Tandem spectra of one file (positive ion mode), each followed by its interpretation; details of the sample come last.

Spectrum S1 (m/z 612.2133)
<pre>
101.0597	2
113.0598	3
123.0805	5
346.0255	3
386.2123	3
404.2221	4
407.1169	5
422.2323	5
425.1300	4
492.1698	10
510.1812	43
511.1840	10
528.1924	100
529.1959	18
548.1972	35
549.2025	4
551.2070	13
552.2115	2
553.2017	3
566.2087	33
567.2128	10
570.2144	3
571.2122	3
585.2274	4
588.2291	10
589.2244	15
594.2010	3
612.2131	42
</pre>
Mass differences fit CH2O2 to 566.2087, CH2O2 + H2O to 548.1972. Low-mass fragments fit 123.0805 C8H11O+. No confident formula. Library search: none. Retention 6.4 min.

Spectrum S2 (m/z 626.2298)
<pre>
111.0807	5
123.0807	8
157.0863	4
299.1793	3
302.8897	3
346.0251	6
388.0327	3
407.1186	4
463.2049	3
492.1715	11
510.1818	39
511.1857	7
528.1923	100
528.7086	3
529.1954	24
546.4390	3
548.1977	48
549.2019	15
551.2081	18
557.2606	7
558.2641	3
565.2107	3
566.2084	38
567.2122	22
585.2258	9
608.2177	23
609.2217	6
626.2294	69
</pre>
Mass differences fit C2H4O2 to 566.2084. Low-mass fragments fit 123.0807 C8H11O+. No confident formula. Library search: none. Retention 6.4 min.

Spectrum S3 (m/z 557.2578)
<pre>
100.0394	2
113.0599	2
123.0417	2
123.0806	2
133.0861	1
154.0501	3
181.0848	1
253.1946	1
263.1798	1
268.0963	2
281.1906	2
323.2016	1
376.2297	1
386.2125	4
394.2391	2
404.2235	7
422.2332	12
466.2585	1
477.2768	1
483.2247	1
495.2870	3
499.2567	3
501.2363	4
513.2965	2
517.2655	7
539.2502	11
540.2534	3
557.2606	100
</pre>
Low-mass fragments fit 154.0501 C7H8NO3+, 133.0861 C6H13O3+, 123.0806 C8H11O+, 113.0599 C6H9O2+, 100.0394 C4H6NO2+. No confident formula. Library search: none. Retention 6.4 min.

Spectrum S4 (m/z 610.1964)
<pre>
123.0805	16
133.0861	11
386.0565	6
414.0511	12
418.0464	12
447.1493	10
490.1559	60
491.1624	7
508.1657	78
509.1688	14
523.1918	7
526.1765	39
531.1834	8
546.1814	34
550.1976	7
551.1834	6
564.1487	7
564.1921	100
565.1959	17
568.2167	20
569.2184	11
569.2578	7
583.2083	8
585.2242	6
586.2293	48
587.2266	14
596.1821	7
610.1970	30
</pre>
Mass differences fit CH2O2 to 564.1921, CH2O2 + H2O to 546.1814. Low-mass fragments fit 133.0861 C6H13O3+, 123.0805 C8H11O+. No confident formula. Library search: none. Retention 6.5 min.

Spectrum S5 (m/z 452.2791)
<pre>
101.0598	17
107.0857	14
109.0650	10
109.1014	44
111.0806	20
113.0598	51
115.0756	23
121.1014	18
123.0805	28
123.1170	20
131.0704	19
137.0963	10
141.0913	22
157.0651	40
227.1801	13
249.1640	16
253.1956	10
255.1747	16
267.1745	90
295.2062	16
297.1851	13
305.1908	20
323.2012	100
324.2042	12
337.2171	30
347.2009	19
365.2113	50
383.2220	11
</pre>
Best ion formula, uncertain: C28H38NO4+. Retention 6.5 min.
Peak formulas, by exact mass: 101.0598: C5H9O2+; 107.0857: C8H11+; 109.0650: C7H9O+; 109.1014: C8H13+; 111.0806: C7H11O+; 113.0598: C6H9O2+; 115.0756: C6H11O2+; 121.1014: C9H13+; 123.0805: C8H11O+; 123.1170: C9H15+; 131.0704: C6H11O3+; 137.0963: C9H13O+; 141.0913: C8H13O2+; 157.0651: C11H9O+; 227.1801: C17H23+; 249.1640: C19H21+; 253.1956: C19H25+; 255.1747: C18H23O+; 267.1745: C19H23O+; 295.2062: C21H27O+; 297.1851: C20H25O2+; 305.1908: C22H25O+; 323.2012: C22H27O2+; 337.2171: C23H29O2+; 347.2009: C24H27O2+; 365.2113: C24H29O3+ (loss of C4H9NO); 383.2220: C24H31O4+ (loss of C4H7N)

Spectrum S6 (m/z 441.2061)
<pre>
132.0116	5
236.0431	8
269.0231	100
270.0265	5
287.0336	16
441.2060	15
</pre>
Tentative formulas, best first: C21H33N2O6S+ (score 0.09, explains 83%). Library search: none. Retention 6.6 min.

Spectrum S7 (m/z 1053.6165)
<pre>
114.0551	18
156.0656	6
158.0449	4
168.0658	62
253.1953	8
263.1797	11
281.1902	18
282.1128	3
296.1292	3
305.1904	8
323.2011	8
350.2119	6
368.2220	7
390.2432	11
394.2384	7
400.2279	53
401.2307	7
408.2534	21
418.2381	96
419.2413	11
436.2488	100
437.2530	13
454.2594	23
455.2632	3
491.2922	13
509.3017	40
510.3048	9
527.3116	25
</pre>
Low-mass fragments fit 168.0658 C8H10NO3+, 156.0656 C7H10NO3+, 114.0551 C5H8NO2+. No confident formula. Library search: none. Retention 6.6 min.

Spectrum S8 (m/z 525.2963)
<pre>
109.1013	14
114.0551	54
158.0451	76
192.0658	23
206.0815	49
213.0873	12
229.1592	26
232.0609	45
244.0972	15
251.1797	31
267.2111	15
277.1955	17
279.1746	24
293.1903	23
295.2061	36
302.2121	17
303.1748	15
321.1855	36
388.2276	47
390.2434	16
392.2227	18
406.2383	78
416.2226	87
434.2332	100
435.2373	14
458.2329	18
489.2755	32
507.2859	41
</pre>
C30H41N2O6+; most likely C30H40N2O6 as [M+H]+. No structure assigned. Retention 6.7 min.
Peak formulas, by exact mass: 109.1013: C8H13+; 114.0551: C5H8NO2+; 158.0451: C6H8NO4+; 192.0658: C10H10NO3+; 206.0815: C11H12NO3+; 213.0873: C9H13N2O4+; 229.1592: C16H21O+; 232.0609: C12H10NO4+; 244.0972: C14H14NO3+; 251.1797: C19H23+; 267.2111: C20H27+; 277.1955: C21H25+; 279.1746: C20H23O+; 293.1903: C21H25O+; 295.2061: C21H27O+; 302.2121: C19H28NO2+; 303.1748: C22H23O+; 321.1855: C22H25O2+; 388.2276: C26H30NO2+; 390.2434: C26H32NO2+; 392.2227: C25H30NO3+; 406.2383: C26H32NO3+; 416.2226: C27H30NO3+; 434.2332: C27H32NO4+ (loss of C3H9NO2); 458.2329: C29H32NO4+ (loss of CH9NO2); 489.2755: C30H37N2O4+ (loss of 2 H2O); 507.2859: C30H39N2O5+ (loss of H2O)

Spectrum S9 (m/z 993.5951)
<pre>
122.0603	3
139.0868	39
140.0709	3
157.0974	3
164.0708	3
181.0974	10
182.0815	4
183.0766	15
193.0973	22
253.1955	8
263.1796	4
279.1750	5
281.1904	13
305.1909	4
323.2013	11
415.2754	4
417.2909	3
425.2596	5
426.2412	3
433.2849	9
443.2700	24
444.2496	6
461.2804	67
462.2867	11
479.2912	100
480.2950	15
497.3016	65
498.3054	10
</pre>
Best ion formula, uncertain: C58H81N4O10+. Another ion of the same compound would help confirm this. Retention 6.8 min.
Peak formulas, by exact mass: 139.0868: C7H11N2O+; 181.0974: C9H13N2O2+; 183.0766: C8H11N2O3+; 193.0973: C10H13N2O2+; 253.1955: C19H25+; 279.1750: C20H23O+; 281.1904: C20H25O+; 323.2013: C22H27O2+; 433.2849: C28H37N2O2+; 444.2496: C24H34N3O5+; 479.2912: C29H39N2O4+; 497.3016: C29H41N2O5+

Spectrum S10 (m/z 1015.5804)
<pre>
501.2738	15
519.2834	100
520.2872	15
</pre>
C58H80N4NaO10+; most likely C29H40N2O5 as [2M+Na]+. No structure assigned. Another ion of the same compound would help confirm this. Retention 6.8 min.

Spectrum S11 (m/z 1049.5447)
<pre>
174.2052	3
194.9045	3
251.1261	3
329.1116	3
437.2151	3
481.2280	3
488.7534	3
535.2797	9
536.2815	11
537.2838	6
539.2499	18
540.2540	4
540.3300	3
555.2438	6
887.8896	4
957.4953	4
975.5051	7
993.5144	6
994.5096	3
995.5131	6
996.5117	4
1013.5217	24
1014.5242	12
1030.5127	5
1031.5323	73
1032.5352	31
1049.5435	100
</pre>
Mass differences fit H2O to 1031.5323, 2 H2O to 1013.5217. No confident formula. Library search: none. Retention 6.8 min.

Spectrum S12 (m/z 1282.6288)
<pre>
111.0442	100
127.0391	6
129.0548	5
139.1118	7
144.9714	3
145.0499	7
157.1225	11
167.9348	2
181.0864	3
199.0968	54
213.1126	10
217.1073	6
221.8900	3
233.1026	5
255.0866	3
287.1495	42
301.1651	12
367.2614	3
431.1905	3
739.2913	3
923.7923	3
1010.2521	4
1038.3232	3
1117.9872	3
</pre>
Low-mass fragments fit 157.1225 C9H17O2+, 145.0499 C6H9O4+, 139.1118 C9H15O+, 127.0391 C6H7O3+, 111.0442 C6H7O2+. No confident formula. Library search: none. Retention 6.8 min.

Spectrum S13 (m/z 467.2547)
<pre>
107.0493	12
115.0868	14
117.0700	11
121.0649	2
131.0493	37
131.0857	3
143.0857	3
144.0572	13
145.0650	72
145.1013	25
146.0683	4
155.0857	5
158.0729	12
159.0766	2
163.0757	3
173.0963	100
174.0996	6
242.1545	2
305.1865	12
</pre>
Best ion formula, uncertain: C27H35N2O5+. Retention 6.9 min.
Peak formulas, by exact mass: 107.0493: C7H7O+; 115.0868: C5H11N2O+; 117.0700: C9H9+; 131.0493: C9H7O+; 144.0572: C10H8O+•; 145.0650: C10H9O+; 145.1013: C11H13+; 155.0857: C12H11+; 158.0729: C11H10O+•; 173.0963: C12H13O+; 305.1865: C17H25N2O3+

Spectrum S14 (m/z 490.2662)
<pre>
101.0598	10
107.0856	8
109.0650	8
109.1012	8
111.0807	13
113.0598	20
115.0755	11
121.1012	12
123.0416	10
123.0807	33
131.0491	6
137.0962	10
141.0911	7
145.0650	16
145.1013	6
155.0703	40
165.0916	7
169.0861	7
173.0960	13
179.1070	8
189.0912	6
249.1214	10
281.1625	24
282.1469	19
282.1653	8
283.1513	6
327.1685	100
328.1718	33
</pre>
Best ion formula, uncertain: C23H40NO10+. This scan alone may not settle the call. Retention 6.9 min.
Peak formulas, by exact mass: 101.0598: C5H9O2+; 107.0856: C8H11+; 109.0650: C7H9O+; 109.1012: C8H13+; 111.0807: C7H11O+; 113.0598: C6H9O2+; 115.0755: C6H11O2+; 121.1012: C9H13+; 123.0807: C8H11O+; 131.0491: C9H7O+; 137.0962: C9H13O+; 141.0911: C8H13O2+; 145.0650: C10H9O+; 145.1013: C11H13+; 155.0703: C8H11O3+; 165.0916: C10H13O2+; 169.0861: C9H13O3+; 173.0960: C12H13O+; 179.1070: C11H15O2+; 189.0912: C12H13O2+; 281.1625: C15H23NO4+•; 282.1469: C15H22O5+•; 327.1685: C16H25NO6+•

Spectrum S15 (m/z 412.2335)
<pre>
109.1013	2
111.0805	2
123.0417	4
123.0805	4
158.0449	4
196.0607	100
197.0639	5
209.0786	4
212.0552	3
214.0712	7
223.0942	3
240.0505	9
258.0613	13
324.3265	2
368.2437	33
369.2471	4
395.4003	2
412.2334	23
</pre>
Best ion formula, uncertain: C21H34NO7+. Retention 6.9 min.
Peak formulas, by exact mass: 123.0805: C8H11O+; 158.0449: C6H8NO4+; 196.0607: C9H10NO4+; 214.0712: C9H12NO5+; 240.0505: C10H10NO6+; 258.0613: C10H12NO7+; 368.2437: C20H34NO5+ (loss of CO2); 412.2334: precursor

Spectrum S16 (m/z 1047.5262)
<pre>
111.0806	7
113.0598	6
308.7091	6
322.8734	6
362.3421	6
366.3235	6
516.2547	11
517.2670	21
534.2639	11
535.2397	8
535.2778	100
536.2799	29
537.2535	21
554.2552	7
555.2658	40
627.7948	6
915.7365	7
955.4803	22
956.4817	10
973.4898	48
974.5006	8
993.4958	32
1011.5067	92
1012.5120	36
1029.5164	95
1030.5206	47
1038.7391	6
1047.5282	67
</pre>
Mass differences fit H2O to 1029.5164, 2 H2O to 1011.5067, 3 H2O to 993.4958. Low-mass fragments fit 113.0598 C6H9O2+, 111.0806 C7H11O+. No confident formula. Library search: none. Retention 6.9 min.

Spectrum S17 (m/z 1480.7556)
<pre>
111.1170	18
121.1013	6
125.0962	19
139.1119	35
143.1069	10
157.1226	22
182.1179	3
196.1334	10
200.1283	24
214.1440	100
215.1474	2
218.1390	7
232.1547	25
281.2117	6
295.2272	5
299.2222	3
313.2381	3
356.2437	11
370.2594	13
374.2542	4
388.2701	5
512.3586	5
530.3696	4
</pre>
Low-mass fragments fit 157.1226 C9H17O2+, 143.1069 C8H15O2+, 139.1119 C9H15O+, 125.0962 C8H13O+, 121.1013 C9H13+, 111.1170 C8H15+. No confident formula. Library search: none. Retention 7.0 min.

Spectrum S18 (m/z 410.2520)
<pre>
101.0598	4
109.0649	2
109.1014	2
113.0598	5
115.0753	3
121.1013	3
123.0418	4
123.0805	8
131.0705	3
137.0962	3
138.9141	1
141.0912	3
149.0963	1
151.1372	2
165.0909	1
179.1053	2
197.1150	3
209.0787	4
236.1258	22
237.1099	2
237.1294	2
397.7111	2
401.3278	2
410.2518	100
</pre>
C20H37NNaO6+; most likely C20H37NO6 as [M+Na]+. No structure assigned. Another ion of the same compound would help confirm this. Retention 7.0 min.
Peak formulas, by exact mass: 101.0598: C5H9O2+; 109.0649: C7H9O+; 109.1014: C8H13+; 113.0598: C6H9O2+; 115.0753: C6H11O2+; 121.1013: C9H13+; 123.0418: C5H8NaO2+; 123.0805: C8H11O+; 131.0705: C6H11O3+; 137.0962: C9H13O+; 141.0912: C8H13O2+; 149.0963: C10H13O+; 165.0909: C10H13O2+; 179.1053: C9H16NaO2+; 197.1150: C9H18NaO3+; 209.0787: C9H14NaO4+; 236.1258: C11H19NNaO3+; 237.1099: C11H18NaO4+; 410.2518: precursor

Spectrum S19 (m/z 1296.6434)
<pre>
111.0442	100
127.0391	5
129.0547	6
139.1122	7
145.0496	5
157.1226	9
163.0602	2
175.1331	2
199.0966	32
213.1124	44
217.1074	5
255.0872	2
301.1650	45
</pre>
Low-mass fragments fit 157.1226 C9H17O2+, 139.1122 C9H15O+, 129.0547 C6H9O3+, 111.0442 C6H7O2+. No confident formula. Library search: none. Retention 7.0 min.

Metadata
Sample origin: Lysobacter sp. YR284
MS platform: Q Exactive
Method: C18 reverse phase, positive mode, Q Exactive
Material: culture supernatant
Extract: methanol-water (1:1)
Strain: Lysobacter sp. YR284
Medium: R2A
Title: Populus trees 153 microbial isolates
Tags: Populus tree, Plant-microbiome
MassIVE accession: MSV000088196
